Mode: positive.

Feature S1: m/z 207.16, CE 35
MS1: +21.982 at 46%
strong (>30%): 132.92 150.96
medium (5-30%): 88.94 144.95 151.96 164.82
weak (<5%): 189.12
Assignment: Best ion formula, uncertain: C10H23O4+. The call may need more than this one scan. Retention 7 s.

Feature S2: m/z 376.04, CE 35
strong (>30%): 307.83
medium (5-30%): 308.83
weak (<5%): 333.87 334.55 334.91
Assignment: Best ion formula, uncertain: C15H17Cl3N3O2+. A better scan would help confirm this. Retention 10 s.

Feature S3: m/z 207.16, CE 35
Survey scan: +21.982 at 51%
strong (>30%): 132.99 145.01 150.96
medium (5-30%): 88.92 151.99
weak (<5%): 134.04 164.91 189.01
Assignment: Best ion formula, uncertain: C10H23O4+. The call may need more than this one scan. Retention 18 s.

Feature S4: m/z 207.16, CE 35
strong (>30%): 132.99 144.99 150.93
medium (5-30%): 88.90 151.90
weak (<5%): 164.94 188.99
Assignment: Best ion formula, uncertain: C10H23O4+. The call may need more than this one scan. Retention 24 s.

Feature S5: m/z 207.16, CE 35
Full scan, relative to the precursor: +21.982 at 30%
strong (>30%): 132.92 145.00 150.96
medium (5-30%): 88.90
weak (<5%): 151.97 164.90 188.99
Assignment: Best ion formula, uncertain: C10H23O4+. The call may need more than this one scan. Retention 29 s.

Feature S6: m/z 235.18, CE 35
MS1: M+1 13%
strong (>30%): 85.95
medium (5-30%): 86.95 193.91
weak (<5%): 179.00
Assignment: Best ion formula, uncertain: C14H23N2O+. The call may need more than this one scan. Retention 31 s.

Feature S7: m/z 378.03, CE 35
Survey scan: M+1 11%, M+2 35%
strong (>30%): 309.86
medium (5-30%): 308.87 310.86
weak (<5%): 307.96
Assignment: Best ion formula, uncertain: C15H17Cl3N3O2+. What was isolated is the M+2 isotope of that ion. Retention 33 s.

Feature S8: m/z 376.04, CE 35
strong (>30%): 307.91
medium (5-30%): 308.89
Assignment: Best ion formula, uncertain: C15H17Cl3N3O2+. A better scan would help confirm this. Retention 40 s.

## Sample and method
Source given for the study: Lotus japonicus
Acquired on: LTQ-FT (Thermo Fisher Scientific)
Sample metadata: ecotype: MG-20; organism: Lotus japonicus; tissue: stem
Project: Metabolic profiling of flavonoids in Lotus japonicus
